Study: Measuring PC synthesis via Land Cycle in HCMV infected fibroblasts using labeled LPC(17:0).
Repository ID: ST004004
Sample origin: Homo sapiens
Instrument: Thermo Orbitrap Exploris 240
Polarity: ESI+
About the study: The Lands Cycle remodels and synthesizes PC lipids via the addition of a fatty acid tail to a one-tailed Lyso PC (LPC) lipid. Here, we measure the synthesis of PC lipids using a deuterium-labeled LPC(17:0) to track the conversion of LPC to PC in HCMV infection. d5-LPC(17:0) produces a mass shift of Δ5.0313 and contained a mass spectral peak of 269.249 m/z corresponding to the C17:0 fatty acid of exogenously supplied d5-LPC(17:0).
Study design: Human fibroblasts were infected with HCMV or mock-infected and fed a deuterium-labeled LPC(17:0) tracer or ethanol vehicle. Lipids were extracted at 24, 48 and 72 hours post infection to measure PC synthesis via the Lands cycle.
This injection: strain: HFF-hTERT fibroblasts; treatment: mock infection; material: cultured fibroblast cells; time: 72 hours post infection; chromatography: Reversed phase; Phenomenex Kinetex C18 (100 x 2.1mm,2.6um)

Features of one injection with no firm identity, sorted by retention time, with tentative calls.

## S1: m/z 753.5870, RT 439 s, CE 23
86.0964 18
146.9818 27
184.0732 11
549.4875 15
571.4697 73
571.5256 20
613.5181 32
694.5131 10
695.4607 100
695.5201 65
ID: Best ion formula, uncertain: C41H83N2NaO6P+.

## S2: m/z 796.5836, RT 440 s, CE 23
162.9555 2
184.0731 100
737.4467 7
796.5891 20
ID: Best ion formula, uncertain: C45H83NO8P+. Class: Glycerophospholipids. Estimated probability 0.88.
Peak assignments: m/z 184.0731 C5H15NO4P+; m/z 796.5891 precursor

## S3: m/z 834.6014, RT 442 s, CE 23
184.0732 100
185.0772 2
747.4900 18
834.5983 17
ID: Likely the lipid PC 40:6 (C48H84NO8P, [M+H]+). A better scan would help confirm this. Estimated probability 0.86.
Peak assignments: m/z 184.0732 C5H15NO4P+; m/z 834.5983 precursor

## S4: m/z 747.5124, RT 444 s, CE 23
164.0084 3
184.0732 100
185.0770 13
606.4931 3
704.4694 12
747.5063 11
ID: Best ion formula, uncertain: C41H74NNaO7P+. Class: Glycerophospholipids. What was isolated is the M+1 isotope of that ion. Estimated probability 0.82. The spectrum may be mixed.

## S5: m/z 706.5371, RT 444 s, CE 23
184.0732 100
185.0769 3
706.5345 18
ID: Likely the lipid PC 30:0 (C38H76NO8P, [M+H]+). Estimated probability 0.72.
Peak assignments: m/z 184.0732 C5H15NO4P+; m/z 706.5345 precursor

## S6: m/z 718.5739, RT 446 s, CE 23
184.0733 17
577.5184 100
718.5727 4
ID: Likely the lipid PC O-32:1 (C40H80NO7P, [M+H]+). Estimated probability 0.72. The spectrum may be mixed.
Peak assignments: m/z 184.0733 C5H15NO4P+; m/z 577.5184 C37H69O4+; m/z 718.5727 precursor

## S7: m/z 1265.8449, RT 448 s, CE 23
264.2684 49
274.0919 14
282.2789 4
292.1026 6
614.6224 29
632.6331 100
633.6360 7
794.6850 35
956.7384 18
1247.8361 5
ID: Composition C65H121N2O21+; not identified further. Some main peaks are unassigned, so the spectrum may be mixed.

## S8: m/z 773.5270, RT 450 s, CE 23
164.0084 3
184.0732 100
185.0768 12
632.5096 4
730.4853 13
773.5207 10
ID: Best ion formula, uncertain: C43H76NNaO7P+. Class: Glycerophospholipids. What was isolated is the M+1 isotope of that ion. Estimated probability 0.77. The spectrum may be mixed.

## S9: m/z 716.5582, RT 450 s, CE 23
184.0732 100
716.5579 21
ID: Likely the lipid PC O-32:2 (C40H78NO7P, [M+H]+). Estimated probability 0.72.
Peak assignments: m/z 184.0732 C5H15NO4P+; m/z 716.5579 precursor

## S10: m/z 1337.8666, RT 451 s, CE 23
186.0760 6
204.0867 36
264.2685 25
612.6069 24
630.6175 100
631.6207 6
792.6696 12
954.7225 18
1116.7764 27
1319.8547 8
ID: Composition C68H125N2O23+; not identified further. Some main peaks are unassigned, so the spectrum may be mixed.

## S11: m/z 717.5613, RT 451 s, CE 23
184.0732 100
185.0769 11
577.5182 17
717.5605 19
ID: [M+H]+ of PC O-32:2, C40H78NO7P. What was isolated is the M+1 isotope of that ion. Estimated probability 0.91.

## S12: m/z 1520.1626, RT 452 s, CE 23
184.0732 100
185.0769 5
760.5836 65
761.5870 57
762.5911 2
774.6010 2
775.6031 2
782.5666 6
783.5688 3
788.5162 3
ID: Composition C84H165N2O16P2+; not identified further. Another ion of the same compound would help confirm this. Some main peaks are unassigned, so the spectrum may be mixed.

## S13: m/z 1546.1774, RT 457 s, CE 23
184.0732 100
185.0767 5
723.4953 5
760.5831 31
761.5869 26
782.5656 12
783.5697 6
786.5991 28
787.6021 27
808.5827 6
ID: Best ion formula, uncertain: C84H168N2NaO16P2+. Another ion of the same compound would help confirm this. Some main peaks are unassigned, so the spectrum may be mixed.

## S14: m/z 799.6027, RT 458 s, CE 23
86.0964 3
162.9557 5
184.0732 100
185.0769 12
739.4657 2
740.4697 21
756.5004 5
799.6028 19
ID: Best ion formula, uncertain: C45H85NO8P+.

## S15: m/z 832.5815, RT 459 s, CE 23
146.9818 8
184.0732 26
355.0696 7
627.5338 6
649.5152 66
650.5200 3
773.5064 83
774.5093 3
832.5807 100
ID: Best ion formula, uncertain: C46H84NNaO8P+. Class: Glycerophospholipids. Estimated probability 0.80.
Peak assignments: m/z 146.9818 C2H5NaO4P+; m/z 832.5807 precursor
